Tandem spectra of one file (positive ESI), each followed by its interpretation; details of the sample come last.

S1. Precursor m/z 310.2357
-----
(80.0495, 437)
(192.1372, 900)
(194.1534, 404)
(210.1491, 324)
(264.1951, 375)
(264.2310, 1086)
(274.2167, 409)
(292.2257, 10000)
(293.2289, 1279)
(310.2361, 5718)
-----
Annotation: Ion formula probably C18H32NO3+. This scan alone may not settle the call. Confidence 0.80. Eluted at 246 s.
Peaks: 310.2361 C18H32NO3+ (precursor); 292.2257 C18H30NO2+ (H2O lost); 274.2167 C18H28NO+ (2 H2O lost); 264.2310 C17H30NO+ (CH2O2 lost); 194.1534 C12H20NO+; 192.1372 C12H18NO+; 80.0495 C5H6N+

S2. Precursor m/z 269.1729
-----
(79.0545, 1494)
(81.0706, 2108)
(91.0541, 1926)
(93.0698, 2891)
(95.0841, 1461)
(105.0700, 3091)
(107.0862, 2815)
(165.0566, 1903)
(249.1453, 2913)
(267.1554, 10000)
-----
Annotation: Ion formula probably C15H25O4+. This scan alone may not settle the call. Confidence 0.77. Eluted at 269 s.
Peaks: 107.0862 C8H11+; 105.0700 C8H9+; 95.0841 C7H11+; 93.0698 C7H9+; 91.0541 C7H7+; 81.0706 C6H9+; 79.0545 C6H7+

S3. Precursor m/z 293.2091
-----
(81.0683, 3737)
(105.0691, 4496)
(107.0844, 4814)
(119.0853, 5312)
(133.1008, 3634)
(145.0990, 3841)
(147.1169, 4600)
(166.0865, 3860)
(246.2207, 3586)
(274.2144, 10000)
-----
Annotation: Ion formula probably C18H29O3+. Confidence 0.89. Eluted at 269 s.
Peaks: 147.1169 C11H15+; 133.1008 C10H13+; 119.0853 C9H11+; 107.0844 C8H11+; 105.0691 C8H9+; 81.0683 C6H9+

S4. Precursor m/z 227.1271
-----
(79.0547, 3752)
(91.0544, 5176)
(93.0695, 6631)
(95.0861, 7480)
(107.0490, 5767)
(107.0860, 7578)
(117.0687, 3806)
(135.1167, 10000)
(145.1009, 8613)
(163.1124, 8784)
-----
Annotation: C12H19O4+; most likely C12H18O4 as [M+H]+. No structure assigned. This scan alone may not settle the call. Confidence 0.85. Eluted at 248 s.
Peaks: 163.1124 C11H15O+ (CH2O2 + H2O lost); 145.1009 C11H13+ (CH6O4 lost); 135.1167 C10H15+ (C2H4O4 lost); 117.0687 C9H9+; 107.0860 C8H11+; 107.0490 C7H7O+; 95.0861 C7H11+; 93.0695 C7H9+; 91.0544 C7H7+; 79.0547 C6H7+

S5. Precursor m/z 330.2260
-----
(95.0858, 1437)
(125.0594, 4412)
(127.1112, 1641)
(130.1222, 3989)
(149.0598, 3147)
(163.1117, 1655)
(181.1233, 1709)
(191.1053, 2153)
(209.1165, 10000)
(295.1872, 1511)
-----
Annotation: Composition C17H32NO5+; not identified further. This scan alone may not settle the call. Confidence 0.97. Eluted at 261 s.
Peaks: 295.1872 C17H27O4+ (H2O + NH3 lost); 181.1233 C11H17O2+; 163.1117 C11H15O+; 149.0598 C9H9O2+; 127.1112 C8H15O+; 125.0594 C7H9O2+; 95.0858 C7H11+

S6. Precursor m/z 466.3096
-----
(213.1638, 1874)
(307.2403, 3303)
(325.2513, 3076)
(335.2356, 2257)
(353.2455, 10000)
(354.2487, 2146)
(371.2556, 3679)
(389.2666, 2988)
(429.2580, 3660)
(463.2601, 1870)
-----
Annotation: Ion formula probably C26H44NO6+. This scan alone may not settle the call. Confidence 0.84. Eluted at 261 s.
Peaks: 389.2666 C24H37O4+ (C2H7NO2 lost); 371.2556 C24H35O3+ (C2H9NO3 lost); 353.2455 C24H33O2+; 335.2356 C24H31O+; 325.2513 C23H33O+; 307.2403 C23H31+; 213.1638 C16H21+

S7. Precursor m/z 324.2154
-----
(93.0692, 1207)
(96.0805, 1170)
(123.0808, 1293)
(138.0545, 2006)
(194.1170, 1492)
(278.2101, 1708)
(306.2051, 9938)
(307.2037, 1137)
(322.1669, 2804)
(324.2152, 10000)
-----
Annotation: Ion formula probably C18H30NO4+. Confidence 0.78. Eluted at 257 s.
Peaks: 324.2152 C18H30NO4+ (precursor); 306.2051 C18H28NO3+ (H2O lost); 278.2101 C17H28NO2+ (CH2O2 lost); 194.1170 C11H16NO2+; 138.0545 C7H8NO2+; 123.0808 C8H11O+; 96.0805 C6H10N+; 93.0692 C7H9+

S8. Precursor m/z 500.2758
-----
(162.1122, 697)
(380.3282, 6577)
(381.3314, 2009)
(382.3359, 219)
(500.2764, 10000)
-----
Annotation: Ion formula probably C27H43NNaO4S+. Confidence 0.64. Eluted at 265 s.
Peaks: 500.2764 C27H43NNaO4S+ (precursor); 380.3282 C25H43NNa+; 162.1122 C7H16NO3+
Structure candidates for C27H43NO4S [M+Na]+, most likely first: CC1CCC2C(C)C3C(CC4C5CC=C6CC(OS(=O)(=O)O)CCC6(C)C5CCC43C)N2C1 (in silico) (12%); other (88%)

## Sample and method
Sample origin: Homo sapiens
Instrument: impact
This injection: material: Urine; method: C18 RP-UHPLC, positive mode, Bruker Maxis Impact
Project: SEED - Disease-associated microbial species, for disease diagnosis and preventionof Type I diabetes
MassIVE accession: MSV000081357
